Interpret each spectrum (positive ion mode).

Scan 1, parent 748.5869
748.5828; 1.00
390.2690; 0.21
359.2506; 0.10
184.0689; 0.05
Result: Likely formula C41H82NO8P ([M+H]+, ion C41H83NO8P+). Estimated probability 0.81. Elutes at 565 s.

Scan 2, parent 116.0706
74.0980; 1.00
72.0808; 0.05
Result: Tentative composition C5H10NO2+. Elutes at 1029 s.

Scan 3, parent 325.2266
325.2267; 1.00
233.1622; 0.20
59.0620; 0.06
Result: Tentative composition C21H29N2O+. Elutes at 47 s.

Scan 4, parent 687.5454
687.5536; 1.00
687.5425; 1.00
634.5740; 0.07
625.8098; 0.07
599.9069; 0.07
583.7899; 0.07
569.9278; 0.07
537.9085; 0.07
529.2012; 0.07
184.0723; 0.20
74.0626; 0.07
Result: Likely formula C38H75N2O6P ([M+H]+, ion C38H76N2O6P+). Elutes at 419 s.

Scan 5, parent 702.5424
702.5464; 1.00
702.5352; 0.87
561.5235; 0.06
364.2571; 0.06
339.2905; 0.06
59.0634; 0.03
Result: Mass differences fit C2H8NO4P to 561.5235. Fragment formulas: 561.5235 C37H69O3+, 339.2905 C21H39O3+. Likely formula C39H76NO7P ([M+H]+, ion C39H77NO7P+). Estimated probability 0.81. Elutes at 736 s.

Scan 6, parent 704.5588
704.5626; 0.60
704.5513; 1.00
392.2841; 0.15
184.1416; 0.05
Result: Tentative composition C39H79NO7P+. Elutes at 832 s.

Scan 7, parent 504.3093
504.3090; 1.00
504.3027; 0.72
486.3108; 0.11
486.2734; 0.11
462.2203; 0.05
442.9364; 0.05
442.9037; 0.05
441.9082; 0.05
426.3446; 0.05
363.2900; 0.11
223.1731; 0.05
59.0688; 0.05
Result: Mass differences fit C2H8NO4P to 363.2900. Tentative composition C25H47NO7P+. Elutes at 166 s.

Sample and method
Source: Homo sapiens
Preparation in this study: Plasma lipid extraction; UPLC (ACQUITY H-Class) coupled to TripleTOF 5600 mass spectrometer.
Material: plasma
Project: Comparable plasma lipid changes in patients with high-grade cervical intraepithelial neoplasia and patients with cervical cancer
Accession: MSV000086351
